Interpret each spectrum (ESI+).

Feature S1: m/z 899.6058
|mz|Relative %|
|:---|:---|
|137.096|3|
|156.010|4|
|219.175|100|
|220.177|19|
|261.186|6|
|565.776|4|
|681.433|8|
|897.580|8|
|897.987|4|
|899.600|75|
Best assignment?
Best ion formula, uncertain: C56H83O9+. RT = 715 s.
Possible structures for C56H84O10 [M+H-H2O]+ (probability): 32% CC(C)(C)c1cc(CCC(=O)OCC(CO)(COC(=O)CCc2cc(C(C)(C)C)c(O)c(C(C)(C)C)c2)COC(=O)CCc2cc(C(C)(C)C)c(O)c(C(C)(C)C)c2)cc(C(C)(C)C)c1O; 68% something else
Annotated peaks: 899.600: C56H83O9+ (precursor); 681.433: C41H61O8+; 261.186: C17H25O2+; 219.175: C15H23O+

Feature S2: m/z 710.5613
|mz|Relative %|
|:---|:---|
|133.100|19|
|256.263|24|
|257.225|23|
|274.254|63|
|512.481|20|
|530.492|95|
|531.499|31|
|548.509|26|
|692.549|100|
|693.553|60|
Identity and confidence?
Tentatively the lipid HexCer 35:3;O2 (C41H75NO8, [M+H]+). RT = 716 s.
Annotated peaks: 692.549: C41H74NO7+ loss of H2O; 548.509: C35H66NO3+; 530.492: C35H64NO2+; 512.481: C35H62NO+; 274.254: C19H32N+; 257.225: C19H29+; 256.263: C16H34NO+; 133.100: C10H13+

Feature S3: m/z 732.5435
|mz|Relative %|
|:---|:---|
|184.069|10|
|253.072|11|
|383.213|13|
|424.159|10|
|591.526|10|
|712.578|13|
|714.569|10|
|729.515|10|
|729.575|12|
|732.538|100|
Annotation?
Best ion formula, uncertain: C41H75NNaO8+. Another ion of the same compound would help confirm this. RT = 721 s.
Annotated peaks: 732.538: C41H75NNaO8+ (precursor); 253.072: C12H13O6+

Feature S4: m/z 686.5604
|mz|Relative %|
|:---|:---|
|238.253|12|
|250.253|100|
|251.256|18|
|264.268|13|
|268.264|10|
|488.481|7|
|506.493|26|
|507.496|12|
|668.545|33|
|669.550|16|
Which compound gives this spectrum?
Tentatively the lipid HexCer 33:1;O2 (C39H75NO8, [M+H]+). RT = 725 s.
Annotated peaks: 668.545: C39H74NO7+ loss of H2O; 506.493: C33H64NO2+; 488.481: C33H62NO+; 268.264: C17H34NO+; 264.268: C18H34N+; 250.253: C17H32N+; 238.253: C16H32N+

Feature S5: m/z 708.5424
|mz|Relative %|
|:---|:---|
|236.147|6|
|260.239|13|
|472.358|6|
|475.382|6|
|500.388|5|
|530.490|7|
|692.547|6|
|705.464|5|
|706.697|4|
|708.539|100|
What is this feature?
Probably HexCer 33:1;O2, C39H75NO8, as [M+Na]+. Another ion of the same compound would help confirm this. RT = 726 s.
Annotated peaks: 708.539: C39H75NNaO8+ (precursor); 500.388: C26H55NNaO6+; 472.358: C24H51NNaO6+; 260.239: C18H30N+; 236.147: C10H22NO5+

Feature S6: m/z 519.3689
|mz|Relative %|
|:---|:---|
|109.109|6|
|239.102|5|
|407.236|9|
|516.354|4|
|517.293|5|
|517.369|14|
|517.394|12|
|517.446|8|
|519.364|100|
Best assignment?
Best ion formula, uncertain: C29H52NaO6+. A better scan would help confirm this. RT = 730 s

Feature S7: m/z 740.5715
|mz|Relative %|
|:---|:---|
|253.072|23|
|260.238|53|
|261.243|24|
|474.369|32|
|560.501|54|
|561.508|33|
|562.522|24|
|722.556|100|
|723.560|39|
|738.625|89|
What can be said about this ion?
Best ion formula, uncertain: C42H78NO9+. RT = 731 s.
Annotated peaks: 722.556: C42H76NO8+ loss of H2O; 562.522: C36H68NO3+; 560.501: C36H66NO3+; 260.238: C18H30N+; 253.072: C12H13O6+

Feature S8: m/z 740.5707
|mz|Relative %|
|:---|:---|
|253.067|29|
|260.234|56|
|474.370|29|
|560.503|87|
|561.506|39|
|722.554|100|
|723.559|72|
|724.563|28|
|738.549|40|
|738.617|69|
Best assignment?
Best ion formula, uncertain: C42H78NO9+. RT = 732 s.
Annotated peaks: 722.554: C42H76NO8+ loss of H2O; 560.503: C36H66NO3+

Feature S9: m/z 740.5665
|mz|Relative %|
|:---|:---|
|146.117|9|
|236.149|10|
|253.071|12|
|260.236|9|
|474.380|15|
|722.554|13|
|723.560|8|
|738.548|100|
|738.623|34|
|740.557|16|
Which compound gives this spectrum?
Best ion formula, uncertain: C42H78NO9+. RT = 735 s

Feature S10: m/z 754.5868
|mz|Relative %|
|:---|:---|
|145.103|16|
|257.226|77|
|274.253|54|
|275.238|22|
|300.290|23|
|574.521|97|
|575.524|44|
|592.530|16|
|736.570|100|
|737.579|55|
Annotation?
C43H80NO9+; most likely C43H79NO9 as [M+H]+. No structure assigned. RT = 749 s.
Annotated peaks: 736.570: C43H78NO8+ loss of H2O; 592.530: C37H70NO4+; 574.521: C37H68NO3+; 300.290: C18H38NO2+; 275.238: C19H31O+; 274.253: C19H32N+; 257.226: C19H29+; 145.103: C11H13+

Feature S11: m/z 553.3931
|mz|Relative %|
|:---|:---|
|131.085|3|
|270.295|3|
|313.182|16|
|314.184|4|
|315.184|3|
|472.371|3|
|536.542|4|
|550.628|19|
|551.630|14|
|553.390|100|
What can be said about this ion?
Best ion formula, uncertain: C30H58NaO5S+. RT = 759 s

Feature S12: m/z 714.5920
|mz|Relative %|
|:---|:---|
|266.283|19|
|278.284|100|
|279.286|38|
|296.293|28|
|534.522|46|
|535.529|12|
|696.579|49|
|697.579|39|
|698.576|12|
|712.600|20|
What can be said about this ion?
Probably HexCer 35:1;O2, C41H79NO8, as [M+H]+. RT = 769 s.
Annotated peaks: 696.579: C41H78NO7+ loss of H2O; 535.529: C39H67+; 534.522: C35H68NO2+; 296.293: C19H38NO+; 278.284: C19H36N+; 266.283: C18H36N+

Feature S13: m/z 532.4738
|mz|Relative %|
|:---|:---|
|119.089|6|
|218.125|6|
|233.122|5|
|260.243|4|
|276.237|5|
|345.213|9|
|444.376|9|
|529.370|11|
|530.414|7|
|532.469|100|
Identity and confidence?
The ion is C32H63NNaO3+. Another ion of the same compound would help confirm this. RT = 779 s

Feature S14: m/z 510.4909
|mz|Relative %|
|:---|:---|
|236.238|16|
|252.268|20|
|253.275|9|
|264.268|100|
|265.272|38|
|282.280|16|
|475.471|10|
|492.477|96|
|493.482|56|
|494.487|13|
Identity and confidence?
Tentatively the lipid Cer 32:1;O2 (C32H63NO3, [M+H]+). RT = 780 s.
Annotated peaks: 492.477: C32H62NO2+ loss of H2O; 282.280: C18H36NO+; 264.268: C18H34N+; 252.268: C17H34N+; 236.238: C16H30N+

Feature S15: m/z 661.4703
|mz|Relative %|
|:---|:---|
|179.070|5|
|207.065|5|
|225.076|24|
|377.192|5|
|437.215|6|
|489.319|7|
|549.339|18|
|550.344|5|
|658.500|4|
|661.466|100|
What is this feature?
Best ion formula, uncertain: C37H66NaO8+. RT = 781 s.
Annotated peaks: 661.466: C37H66NaO8+ (precursor); 549.339: C29H50NaO8+; 489.319: C27H46NaO6+; 437.215: C21H34NaO8+; 377.192: C19H30NaO6+; 225.076: C11H13O5+

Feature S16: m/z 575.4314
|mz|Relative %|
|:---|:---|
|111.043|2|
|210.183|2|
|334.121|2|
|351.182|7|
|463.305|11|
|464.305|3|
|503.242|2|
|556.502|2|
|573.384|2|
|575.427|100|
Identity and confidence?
Best ion formula, uncertain: C33H60NaO6+. A better scan would help confirm this. RT = 795 s.
Possible structures for C33H60O6 [M+Na]+ (probability): 19% tris(2-ethylhexyl) cyclohexane-1,2,4-tricarboxylate, CCCCC(CC)COC(=O)C1CCC(C(=O)OCC(CC)CCCC)C(C(=O)OCC(CC)CCCC)C1; 6% tris(2-ethylhexyl) cyclohexane-1,3,5-tricarboxylate, CCCCC(CC)COC(=O)C1CC(C(=O)OCC(CC)CCCC)CC(C(=O)OCC(CC)CCCC)C1; 75% something else
Annotated peaks: 575.427: C33H60NaO6+ (precursor); 463.305: C25H44NaO6+; 351.182: C17H28NaO6+

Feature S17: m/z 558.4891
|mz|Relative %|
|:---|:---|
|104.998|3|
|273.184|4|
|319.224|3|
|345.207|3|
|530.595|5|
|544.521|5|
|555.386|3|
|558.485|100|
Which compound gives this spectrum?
The ion is C34H65NNaO3+. Another ion of the same compound would help confirm this. RT = 801 s

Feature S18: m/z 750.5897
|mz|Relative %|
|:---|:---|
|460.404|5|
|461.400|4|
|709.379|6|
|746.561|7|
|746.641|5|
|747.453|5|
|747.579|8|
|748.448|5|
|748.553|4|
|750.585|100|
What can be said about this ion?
The ion is C42H81NNaO8+. Another ion of the same compound would help confirm this. RT = 805 s

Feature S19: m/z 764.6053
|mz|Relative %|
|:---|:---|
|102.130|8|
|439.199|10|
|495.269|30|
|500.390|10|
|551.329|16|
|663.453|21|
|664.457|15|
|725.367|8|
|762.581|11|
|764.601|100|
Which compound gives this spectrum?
Best ion formula, uncertain: C43H83NNaO8+. Another ion of the same compound would help confirm this. RT = 841 s

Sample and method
Species: Cyanobacteria
Instrument: maXis
Preparation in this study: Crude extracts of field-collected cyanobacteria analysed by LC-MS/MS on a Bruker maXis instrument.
Sample: method: maXis LC-MS/MS; material: field-collected marine cyanobacteria crude extract
Project: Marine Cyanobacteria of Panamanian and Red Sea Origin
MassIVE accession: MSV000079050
